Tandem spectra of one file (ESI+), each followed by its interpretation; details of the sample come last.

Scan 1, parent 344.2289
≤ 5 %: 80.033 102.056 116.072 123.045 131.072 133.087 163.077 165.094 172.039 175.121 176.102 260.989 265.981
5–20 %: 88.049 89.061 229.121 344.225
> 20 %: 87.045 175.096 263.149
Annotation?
Likely heptaethylene glycol, OCCOCCOCCOCCOCCOCCOCCO (C14H30O8, [M+NH4]+). Likely class: Organooxygen compounds. tR 1.5 min.
Peak formulas, by exact mass: 87.045: C4H7O2+ | 123.045: C7H7O2+ | 175.096: C8H15O4+ | 263.149: C12H23O6+ loss of C2H11NO2 | 344.225: precursor
Ranked candidates for C14H30O8 [M+NH4]+: heptaethylene glycol, OCCOCCOCCOCCOCCOCCOCCO, p=0.82 | other, p=0.18

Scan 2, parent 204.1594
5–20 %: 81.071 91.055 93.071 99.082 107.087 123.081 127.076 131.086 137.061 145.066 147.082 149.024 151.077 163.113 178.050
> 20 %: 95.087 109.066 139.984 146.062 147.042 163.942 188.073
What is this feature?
Best ion formula, uncertain: C10H22NO3+. Much of the strong signal is not assigned to this ion. tR 1.4 min.

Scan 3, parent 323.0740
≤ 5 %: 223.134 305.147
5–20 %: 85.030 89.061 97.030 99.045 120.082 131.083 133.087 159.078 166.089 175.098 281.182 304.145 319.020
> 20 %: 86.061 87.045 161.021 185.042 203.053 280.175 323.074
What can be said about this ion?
Likely formula C13H16O8 ([M+Na]+, ion C13H16NaO8+). A better scan would help confirm this. tR 1.5 min.
Peak formulas, by exact mass: 87.045: C4H7O2+ | 159.078: C9H12NaO+ | 161.021: C7H6NaO3+ | 185.042: C6H10NaO5+ | 203.053: C6H12NaO6+ | 323.074: precursor

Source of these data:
Source given for the study: environmental samples
Acquired on: Q Exactive
Run details: setting: roommates apartment; extract: 50% ethanol swab; material: surface swab
Project: MS Human Habitat Group 4
